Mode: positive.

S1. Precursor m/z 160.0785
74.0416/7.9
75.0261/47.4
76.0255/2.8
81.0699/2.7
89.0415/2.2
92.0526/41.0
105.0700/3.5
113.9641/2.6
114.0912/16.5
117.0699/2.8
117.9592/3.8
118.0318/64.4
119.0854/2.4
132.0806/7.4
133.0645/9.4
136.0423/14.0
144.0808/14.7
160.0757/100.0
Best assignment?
Neutral losses: C3H6 to 118.0318. Tentative formulas, best first: C7H14NOS+ (score 0.61, explains 51%). Under C7H14NOS+: fragment formulas: 118.0318 C4H8NOS+, 114.0912 C6H12NO+, 92.0526 C3H10NS+, 81.0699 C6H9+, 75.0261 C3H7S+. Retention time: 10.8 min.

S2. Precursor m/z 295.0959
157.0487/7.2 = C7H9O4+
179.0853/5.8 = C14H11+
195.9725/9.2
204.2164/33.7
207.0798/70.6 = C15H11O+ loss of C3H4O3
210.0037/31.8
212.9798/7.3
219.1558/7.2
228.2177/12.8
228.2420/7.9
235.0746/100.0 = C16H11O2+ loss of C2H4O2
236.0784/7.5
242.2207/11.2
242.2475/8.3
249.7229/10.5
258.9743/7.9
263.0695/17.2 = C17H11O3+ loss of CH4O
267.2624/8.3
Annotation?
C18H15O4+; most likely C18H14O4 as [M+H]+. No structure assigned. Retention time: 10.7 min.

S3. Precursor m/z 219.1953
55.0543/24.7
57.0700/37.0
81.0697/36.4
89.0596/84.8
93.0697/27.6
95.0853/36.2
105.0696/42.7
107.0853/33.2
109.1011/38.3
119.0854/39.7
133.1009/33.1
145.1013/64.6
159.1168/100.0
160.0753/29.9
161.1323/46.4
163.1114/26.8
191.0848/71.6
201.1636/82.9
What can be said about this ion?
C12H27O3+; most likely C12H26O3 as [M+H]+. No structure assigned. Retention time: 10.6 min.

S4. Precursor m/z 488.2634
67.0542/13.4 = C5H7+
81.0333/24.0 = C5H5O+
95.0490/100.0 = C6H7O+
133.1008/17.6 = C10H13+
151.0753/24.8 = C9H11O2+
179.1062/18.4 = C11H15O2+
201.0904/14.4 = C13H13O2+
205.0861/12.6 = C12H13O3+
251.1431/12.1 = C18H19O+
269.1539/16.7 = C18H21O2+
333.1857/12.5
343.1911/12.6 = C21H27O4+
351.1960/13.6 = C23H27O3+
358.1491/12.9
361.1791/11.5 = C24H25O3+
379.1882/16.4 = C24H27O4+
393.2070/11.7 = C25H29O4+ loss of C2H9NO3
439.2112/47.8 = C26H31O6+ loss of CH7NO
Which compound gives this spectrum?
Tentatively Methyl angolensate, C=C1C2CCC3(C)C(c4ccoc4)OC(=O)CC13OC1CC(=O)C(C)(C)C(CC(=O)OC)C12C or a related isomer (C27H34O7, [M+NH4]+). Likely class: Prenol lipids. Retention time: 10.8 min.

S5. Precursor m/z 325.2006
67.0542/4.4 = C5H7+
85.0647/29.7 = C5H9O+
95.0487/18.2 = C6H7O+
95.0852/5.0 = C7H11+
109.1009/8.3 = C8H13+
177.1640/4.9 = C13H21+
186.2219/8.8
209.1169/100.0 = C12H17O3+
229.1590/4.7 = C16H21O+ loss of C2H8O4
234.0667/10.3
237.0904/41.7
237.1122/57.9 = C13H17O4+ loss of C5H12O
243.1734/4.6 = C17H23O+ loss of CH6O4
247.1685/8.3 = C16H23O2+ loss of C2H6O3
265.0860/39.8
271.2048/8.5
279.1946/4.4 = C17H27O3+ loss of CH2O2
293.0816/14.7
What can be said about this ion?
Best ion formula, uncertain: C18H29O5+. Retention time: 10.8 min.
Possible structures for C18H28O5 [M+H]+ (probability): methyl 7-[3-(oxan-2-yloxy)-5-oxocyclopenten-1-yl]heptanoate, COC(=O)CCCCCCC1=CC(OC2CCCCO2)CC1=O, p=13%; none of these, p=87%

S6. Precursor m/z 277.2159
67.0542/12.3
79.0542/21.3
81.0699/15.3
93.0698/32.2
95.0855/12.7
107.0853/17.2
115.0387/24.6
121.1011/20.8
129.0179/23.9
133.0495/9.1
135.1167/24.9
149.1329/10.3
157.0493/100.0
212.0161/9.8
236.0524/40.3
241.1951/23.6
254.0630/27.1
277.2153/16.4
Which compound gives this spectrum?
Composition C18H29O2+; not identified further. Much of the strong signal is not assigned to this ion. Retention time: 10.8 min.

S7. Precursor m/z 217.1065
55.0545/4.3 = C4H7+
69.0699/16.5 = C5H9+
83.0490/21.7 = C5H7O+
95.0852/3.8
101.0597/10.6 = C5H9O2+
111.0440/48.7 = C6H7O2+
111.1167/9.2 = C8H15+
113.9636/11.8
119.0853/3.4
127.9792/9.5
155.0700/100.0 = C8H11O3+ loss of C2H6O2
168.0040/12.5
173.0806/69.7 = C8H13O4+ loss of C2H4O
176.9845/3.9
199.0961/4.5 = C10H15O4+ loss of H2O
199.1486/3.8
207.0804/8.9
217.1060/61.7 = precursor
Annotation?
Tentatively Lactone G (AA-DEG), O=C1CCCCC(=O)OCCOCCO1 or a related isomer (C10H16O5, [M+H]+). Retention time: 10.8 min.
Possible structures (probability): Lactone G (AA-DEG), O=C1CCCCC(=O)OCCOCCO1 as [M+H]+, p=46%; bis(2-hydroxyethyl) hexanedioate, O=C(CCCCC(=O)OCCO)OCCO as [M+H-H2O]+, p=7%; 6-[2-(2-hydroxyethoxy)ethoxy]-6-oxohexanoic acid, O=C(O)CCCCC(=O)OCCOCCO as [M+H-H2O]+, p=6%; none of these, p=41%

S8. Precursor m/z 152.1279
59.0492/4.1 = C3H7O+ loss of C3H11NO2
70.9416/4.0
73.0646/100.0 = C4H9O+ loss of C2H9NO2
74.0679/4.0
78.9988/11.7
79.9965/4.9
88.0041/12.4
89.0595/52.3 = C4H9O2+ loss of C2H9NO
91.0083/4.2
100.0139/6.0
111.0202/3.8
111.9682/10.2
113.9635/15.0
115.9639/24.4
117.0907/16.7 = C6H13O2+ loss of H2O + NH3
117.9595/7.0
135.1012/35.7 = C6H15O3+ loss of NH3
138.9800/4.9
Best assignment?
Tentatively 2-(2-Ethoxyethoxy)ethanol, CCOCCOCCO (C6H14O3, [M+NH4]+). Likely class: Organooxygen compounds. Retention time: 10.6 min.
Possible structures for C6H14O3 [M+NH4]+ (probability): 2-(2-Ethoxyethoxy)ethanol, CCOCCOCCO, p=67%; none of these, p=33%

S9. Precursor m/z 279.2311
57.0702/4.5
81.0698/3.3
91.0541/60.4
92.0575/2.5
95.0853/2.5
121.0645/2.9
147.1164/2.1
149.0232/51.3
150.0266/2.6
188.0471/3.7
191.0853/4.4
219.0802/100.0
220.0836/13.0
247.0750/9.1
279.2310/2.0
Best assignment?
Best ion formula, uncertain: C18H31O2+. Much of the strong signal is not assigned to this ion. Retention time: 10.6 min.

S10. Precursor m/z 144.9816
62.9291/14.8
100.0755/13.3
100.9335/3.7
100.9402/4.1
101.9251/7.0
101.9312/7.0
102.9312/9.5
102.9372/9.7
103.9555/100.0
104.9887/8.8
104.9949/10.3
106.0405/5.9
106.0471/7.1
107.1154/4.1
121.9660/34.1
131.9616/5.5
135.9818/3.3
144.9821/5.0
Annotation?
Likely inorganic or metal-containing ion. Retention time: 10.5 min.

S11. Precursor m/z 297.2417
67.0542/52.4 = C5H7+
69.0697/24.1 = C5H9+
71.0855/75.2 = C5H11+
79.0540/30.9 = C6H7+
81.0698/100.0 = C6H9+
91.0541/44.7 = C7H7+
93.0698/48.2 = C7H9+
95.0854/92.1 = C7H11+
107.0852/23.6 = C8H11+
109.1010/38.4 = C8H13+
121.1010/67.7 = C9H13+
135.1165/30.7 = C10H15+
139.1113/34.0 = C9H15O+
147.1168/63.0 = C11H15+
237.0906/48.3
261.2207/38.8 = C18H29O+ loss of 2 H2O
269.1899/35.4
279.2314/56.4 = C18H31O2+ loss of H2O
Identity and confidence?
Tentatively the lipid FA 18:1;O2 (C18H34O4, [M+H-H2O]+). Retention time: 10.6 min.

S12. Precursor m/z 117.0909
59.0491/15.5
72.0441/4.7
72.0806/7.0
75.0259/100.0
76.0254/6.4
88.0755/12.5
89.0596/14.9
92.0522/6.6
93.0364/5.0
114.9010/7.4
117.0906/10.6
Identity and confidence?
Best ion formula, uncertain: C6H13O2+. Possibly formed in the source. Much of the strong signal is not assigned to this ion. Retention time: 10.8 min.

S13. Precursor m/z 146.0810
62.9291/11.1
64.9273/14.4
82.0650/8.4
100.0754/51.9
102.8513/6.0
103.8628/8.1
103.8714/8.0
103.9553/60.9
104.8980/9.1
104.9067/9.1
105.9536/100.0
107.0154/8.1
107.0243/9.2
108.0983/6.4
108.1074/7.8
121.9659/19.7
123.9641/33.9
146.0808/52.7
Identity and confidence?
Best ion formula, uncertain: C6H12NO3+. Much of the strong signal is not assigned to this ion. Retention time: 10.7 min.

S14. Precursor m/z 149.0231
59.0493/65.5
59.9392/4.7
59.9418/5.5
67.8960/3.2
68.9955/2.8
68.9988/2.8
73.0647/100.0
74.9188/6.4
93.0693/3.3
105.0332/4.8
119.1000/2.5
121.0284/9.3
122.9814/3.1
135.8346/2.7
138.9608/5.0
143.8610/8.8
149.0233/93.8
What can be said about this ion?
Composition C8H5O3+; not identified further. Possibly formed in the source. Much of the strong signal is not assigned to this ion. Retention time: 10.6 min.

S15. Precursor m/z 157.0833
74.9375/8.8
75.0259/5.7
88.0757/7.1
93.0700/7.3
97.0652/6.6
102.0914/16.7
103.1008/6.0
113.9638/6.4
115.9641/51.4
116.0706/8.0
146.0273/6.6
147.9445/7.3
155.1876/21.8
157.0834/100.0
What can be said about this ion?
Small ions: 116.0706 C5H10NO2+, 88.0757 C4H10NO+. Retention time: 10.8 min.

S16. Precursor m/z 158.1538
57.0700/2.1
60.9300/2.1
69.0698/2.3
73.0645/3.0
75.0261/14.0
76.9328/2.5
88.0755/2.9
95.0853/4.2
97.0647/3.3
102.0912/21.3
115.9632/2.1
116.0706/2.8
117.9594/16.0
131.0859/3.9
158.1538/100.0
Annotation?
C9H20NO+; most likely C9H19NO as [M+H]+. No structure assigned. Retention time: 10.7 min.

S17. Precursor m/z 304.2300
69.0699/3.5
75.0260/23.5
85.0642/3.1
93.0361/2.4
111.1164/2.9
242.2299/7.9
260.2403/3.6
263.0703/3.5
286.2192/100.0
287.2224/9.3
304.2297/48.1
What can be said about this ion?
Neutral losses: H2O to 286.2192. Tentative formulas, best first: C16H34NO2S+ (score 0.50, explains 76%). Retention time: 10.8 min.

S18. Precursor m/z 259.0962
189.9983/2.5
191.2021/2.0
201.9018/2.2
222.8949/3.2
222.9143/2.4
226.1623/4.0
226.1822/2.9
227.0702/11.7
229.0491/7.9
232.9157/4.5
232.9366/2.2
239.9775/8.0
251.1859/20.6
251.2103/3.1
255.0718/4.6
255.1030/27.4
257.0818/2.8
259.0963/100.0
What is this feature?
Composition C15H15O4+; not identified further. A better scan would help confirm this. Retention time: 10.6 min.

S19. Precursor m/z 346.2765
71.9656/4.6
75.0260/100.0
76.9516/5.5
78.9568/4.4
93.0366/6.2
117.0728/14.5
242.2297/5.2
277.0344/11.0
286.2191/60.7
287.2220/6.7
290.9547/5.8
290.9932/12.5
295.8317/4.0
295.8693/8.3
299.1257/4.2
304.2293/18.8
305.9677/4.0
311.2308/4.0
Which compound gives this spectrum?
Neutral losses: C3H6 to 304.2293. Tentative formulas, best first: C19H40NO2S+ (score 0.15, explains 48%). Retention time: 10.8 min.

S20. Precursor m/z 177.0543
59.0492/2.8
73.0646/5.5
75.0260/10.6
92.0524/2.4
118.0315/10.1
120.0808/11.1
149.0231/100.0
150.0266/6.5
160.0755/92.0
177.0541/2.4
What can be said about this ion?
Neutral losses: C2H4 to 149.0231. Retention time: 10.7 min.

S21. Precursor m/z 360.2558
57.0700/2.7
75.0261/100.0 = C3H7S+
83.0502/2.1
89.0413/3.1
89.0824/2.2
93.0365/11.0 = C3H9OS+
99.0436/2.1
117.0728/16.5 = C6H13S+
118.0312/3.0
131.0527/3.0
163.0756/9.1 = C10H11O2+
182.1908/15.0 = C12H24N+
183.1749/5.4 = C12H23O+
226.1819/3.0
256.1838/2.3
256.2085/19.5 = C15H30NS+
277.3005/2.5
356.3111/3.1
Best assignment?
Best ion formula, uncertain: C19H38NO3S+. This ion alone may not settle the call. Retention time: 10.4 min.

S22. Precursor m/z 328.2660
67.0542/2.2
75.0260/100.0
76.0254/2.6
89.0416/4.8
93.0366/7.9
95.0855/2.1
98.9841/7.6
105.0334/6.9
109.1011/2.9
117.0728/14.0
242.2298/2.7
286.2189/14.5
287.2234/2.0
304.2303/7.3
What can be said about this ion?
Neutral losses: C3H6 to 286.2189. Tentative formulas, best first: C19H38NOS+ (score 0.24, explains 73%). Retention time: 10.7 min.

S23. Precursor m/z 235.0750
173.0803/2.8
179.0854/19.4 = C14H11+ loss of C2O2
189.0210/2.9
207.0802/100.0 = C15H11O+ loss of CO
208.0836/6.8
217.1065/3.9
235.0751/25.4 = precursor
Which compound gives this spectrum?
C16H11O2+; most likely C16H10O2 as [M+H]+. No structure assigned. Retention time: 10.7 min.
Possible structures for C16H10O2 [M+H]+ (probability): anthracene-9,10-dialdehyde, O=Cc1c2ccccc2c(C=O)c2ccccc12, p=23%; 3H-phenanthro[9,10-b]furan-2-one, O=C1Cc2c(c3ccccc3c3ccccc23)O1, p=10%; phenanthrene-3,6-dicarbaldehyde, O=Cc1ccc2ccc3ccc(C=O)cc3c2c1, p=5%; phenanthrene-2,7-dicarbaldehyde, O=Cc1ccc2c(ccc3cc(C=O)ccc32)c1, p=3%; none of these, p=59%

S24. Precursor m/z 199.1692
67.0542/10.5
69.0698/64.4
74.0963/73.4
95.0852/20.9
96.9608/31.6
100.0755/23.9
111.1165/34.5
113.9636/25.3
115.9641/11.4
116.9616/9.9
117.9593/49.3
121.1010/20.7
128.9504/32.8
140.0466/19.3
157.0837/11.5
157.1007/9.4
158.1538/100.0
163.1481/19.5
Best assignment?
C12H23O2+; most likely C12H22O2 as [M+H]+. No structure assigned. Much of the strong signal is not assigned to this ion. Retention time: 10.8 min.

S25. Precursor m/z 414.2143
95.0489/16.9 = C6H7O+
107.0856/10.5 = C8H11+
133.1012/13.0 = C10H13+
215.1428/19.2 = C15H19O+
227.1787/13.3 = C17H23+
269.1895/100.0 = C19H25O+
270.1938/28.0
279.1736/13.0 = C20H23O+
297.1834/37.7
298.1877/12.3
335.1658/11.5 = C20H26KNO+•
336.1690/78.7 = C15H27KN3O3+ loss of C6H6
337.1711/15.9
353.1629/28.0 = C19H26KN2O2+ loss of C2H7NO
354.1801/15.8
355.1791/6.1 = C19H28KN2O2+ loss of C2H5NO
369.1559/47.1 = C19H26KN2O3+ loss of C2H7N
414.2147/42.1 = precursor
Identity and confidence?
C21H33KN3O3+; most likely C21H33N3O3 as [M+K]+. No structure assigned. This ion alone may not settle the call. Retention time: 10.5 min.

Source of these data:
Organisms in the study include: Aspergillaceae sp., Meruliaceae sp.
Instrument: Q Exactive Plus
Preparation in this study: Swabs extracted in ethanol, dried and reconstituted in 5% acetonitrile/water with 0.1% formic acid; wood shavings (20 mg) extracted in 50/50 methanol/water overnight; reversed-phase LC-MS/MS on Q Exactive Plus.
Extract: 50/50 methanol/water
Material: unwetted wood shavings
Dataset: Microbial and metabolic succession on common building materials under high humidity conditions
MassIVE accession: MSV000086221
